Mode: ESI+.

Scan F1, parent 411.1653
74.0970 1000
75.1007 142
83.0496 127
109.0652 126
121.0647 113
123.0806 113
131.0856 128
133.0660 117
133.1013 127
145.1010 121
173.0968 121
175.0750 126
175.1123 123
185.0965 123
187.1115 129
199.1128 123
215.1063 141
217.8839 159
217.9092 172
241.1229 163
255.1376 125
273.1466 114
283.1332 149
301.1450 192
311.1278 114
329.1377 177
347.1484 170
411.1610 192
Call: Likely formula C20H26O9 ([M+H]+, ion C20H27O9+). Confidence 0.76. RT 4.7 min.
Candidates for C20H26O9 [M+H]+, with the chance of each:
Bruceine D, CC1=CC(=O)C(O)C2(C)C1CC1OC(=O)C(O)C3(O)C4(C)OCC13C2C(O)C4O, p=0.43
13,21-dihydroeurycomanone, CC1=CC(=O)C(O)C2(C)C1CC1OC(=O)C(O)C3(O)C(C)C(O)C4(O)OCC13C42, p=0.20
Eurycomanol, C=C1C(O)C2(O)OCC34C(CC5C(C)=CC(O)C(O)C5(C)C23)OC(=O)C(O)C14O, p=0.05
something else, p=0.32
Peak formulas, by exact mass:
301.1450 = C18H21O4+
283.1332 = C18H19O3+
241.1229 = C16H17O2+
199.1128 = C14H15O+
187.1115 = C13H15O+
185.0965 = C13H13O+
175.1123 = C12H15O+
175.0750 = C11H11O2+
173.0968 = C12H13O+
145.1010 = C11H13+
133.1013 = C10H13+
133.0660 = C9H9O+
131.0856 = C10H11+
123.0806 = C8H11O+
121.0647 = C8H9O+
109.0652 = C7H9O+
83.0496 = C5H7O+

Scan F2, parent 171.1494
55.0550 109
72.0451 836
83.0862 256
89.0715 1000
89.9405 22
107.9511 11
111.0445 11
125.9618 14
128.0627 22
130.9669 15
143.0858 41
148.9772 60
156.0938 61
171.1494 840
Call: Likely formula C9H18N2O ([M+H]+, ion C9H19N2O+). Confidence 0.90. RT 4.7 min.
Candidates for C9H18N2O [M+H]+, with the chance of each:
3-Cyclohexyl-1,1-dimethylurea, CN(C)C(=O)NC1CCCCC1, p=0.14
something else, p=0.86
Peak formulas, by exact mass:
171.1494 = C9H19N2O+ precursor
89.0715 = C3H9N2O+
83.0862 = C6H11+
72.0451 = C3H6NO+
55.0550 = C4H7+

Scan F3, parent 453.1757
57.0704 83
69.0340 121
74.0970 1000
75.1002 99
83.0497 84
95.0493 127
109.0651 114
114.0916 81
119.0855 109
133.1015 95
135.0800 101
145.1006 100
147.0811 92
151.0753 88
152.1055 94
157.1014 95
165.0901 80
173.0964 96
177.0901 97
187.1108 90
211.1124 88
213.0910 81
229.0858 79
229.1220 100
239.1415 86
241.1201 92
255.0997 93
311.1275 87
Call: Tentative composition C22H29O10+. A better scan would help confirm this. Some main peaks are unassigned, so the spectrum may be mixed. RT 5.0 min.

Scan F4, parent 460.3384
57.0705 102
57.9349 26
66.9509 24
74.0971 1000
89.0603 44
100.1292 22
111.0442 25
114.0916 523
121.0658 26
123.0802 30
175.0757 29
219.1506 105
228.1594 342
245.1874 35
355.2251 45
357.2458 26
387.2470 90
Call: Likely formula C23H42N2O6 ([M+NH4]+, ion C23H46N3O6+). A better scan would help confirm this. Confidence 0.79. RT 4.7 min.
Peak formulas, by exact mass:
228.1594 = C12H22NO3+
219.1506 = C13H19N2O+
114.0916 = C6H12NO+
74.0971 = C4H12N+
57.0705 = C4H9+

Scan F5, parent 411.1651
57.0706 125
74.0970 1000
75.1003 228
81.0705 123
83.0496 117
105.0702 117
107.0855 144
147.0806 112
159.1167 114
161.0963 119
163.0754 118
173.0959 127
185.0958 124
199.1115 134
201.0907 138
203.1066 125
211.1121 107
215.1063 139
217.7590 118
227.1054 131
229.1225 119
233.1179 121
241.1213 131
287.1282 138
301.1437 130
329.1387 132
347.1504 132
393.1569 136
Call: Likely formula C20H26O9 ([M+H]+, ion C20H27O9+). Confidence 0.94. RT 4.9 min.
Peak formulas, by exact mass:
393.1569 = C20H25O8+
347.1504 = C19H23O6+
329.1387 = C19H21O5+
301.1437 = C18H21O4+
287.1282 = C17H19O4+
233.1179 = C14H17O3+
229.1225 = C15H17O2+
211.1121 = C15H15O+
203.1066 = C13H15O2+
199.1115 = C14H15O+
185.0958 = C13H13O+
173.0959 = C12H13O+
163.0754 = C10H11O2+
161.0963 = C11H13O+
159.1167 = C12H15+
147.0806 = C10H11O+
107.0855 = C8H11+
105.0702 = C8H9+
83.0496 = C5H7O+
81.0705 = C6H9+
57.0706 = C4H9+

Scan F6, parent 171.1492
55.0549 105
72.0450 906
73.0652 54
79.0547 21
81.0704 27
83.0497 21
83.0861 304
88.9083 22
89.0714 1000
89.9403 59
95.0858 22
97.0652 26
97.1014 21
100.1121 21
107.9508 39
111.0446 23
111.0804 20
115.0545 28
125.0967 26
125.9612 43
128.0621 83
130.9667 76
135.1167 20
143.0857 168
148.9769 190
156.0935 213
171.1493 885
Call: [M+H]+ of C9H18N2O; best candidate, uncertain: 3-Cyclohexyl-1,1-dimethylurea, CN(C)C(=O)NC1CCCCC1. Confidence 0.54. RT 5.1 min.
Candidates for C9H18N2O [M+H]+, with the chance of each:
3-Cyclohexyl-1,1-dimethylurea, CN(C)C(=O)NC1CCCCC1, p=0.54
something else, p=0.46
Peak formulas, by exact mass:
171.1493 = C9H19N2O+ precursor
89.0714 = C3H9N2O+
83.0861 = C6H11+
73.0652 = C4H9O+
72.0450 = C3H6NO+
55.0549 = C4H7+

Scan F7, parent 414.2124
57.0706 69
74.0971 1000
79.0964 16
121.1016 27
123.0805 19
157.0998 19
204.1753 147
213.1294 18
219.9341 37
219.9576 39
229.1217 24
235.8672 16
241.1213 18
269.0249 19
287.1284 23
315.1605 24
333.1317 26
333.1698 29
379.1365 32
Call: Tentative composition C20H32NO8+. A better scan would help confirm this. Confidence 0.79. RT 4.9 min.
Peak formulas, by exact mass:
204.1753 = C14H22N+
57.0706 = C4H9+

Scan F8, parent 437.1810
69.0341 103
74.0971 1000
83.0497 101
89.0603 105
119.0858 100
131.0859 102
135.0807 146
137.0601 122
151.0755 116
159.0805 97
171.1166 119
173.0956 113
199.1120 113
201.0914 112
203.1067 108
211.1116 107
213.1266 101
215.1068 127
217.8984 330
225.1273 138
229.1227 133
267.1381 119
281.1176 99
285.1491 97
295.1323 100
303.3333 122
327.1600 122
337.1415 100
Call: Tentative composition C22H29O9+. A better scan would help confirm this. Confidence 0.74. RT 5.1 min.
Peak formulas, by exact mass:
327.1600 = C20H23O4+
285.1491 = C18H21O3+
267.1381 = C18H19O2+
229.1227 = C15H17O2+
225.1273 = C16H17O+
215.1068 = C14H15O2+
211.1116 = C15H15O+
203.1067 = C13H15O2+
201.0914 = C13H13O2+
199.1120 = C14H15O+
171.1166 = C13H15+
159.0805 = C11H11O+
151.0755 = C9H11O2+
137.0601 = C8H9O2+
135.0807 = C9H11O+
131.0859 = C10H11+
119.0858 = C9H11+
89.0603 = C4H9O2+
83.0497 = C5H7O+
69.0341 = C4H5O+

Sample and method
Source given for the study: environmental samples
Mass spectrometer: Q Exactive HF
Preparation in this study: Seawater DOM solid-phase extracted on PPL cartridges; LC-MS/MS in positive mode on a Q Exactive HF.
Material: seawater dissolved organic matter
Method: LC-MS/MS positive mode, Q Exactive HF
Extract: PPL solid-phase extraction
Setting: ocean cast 43
Study: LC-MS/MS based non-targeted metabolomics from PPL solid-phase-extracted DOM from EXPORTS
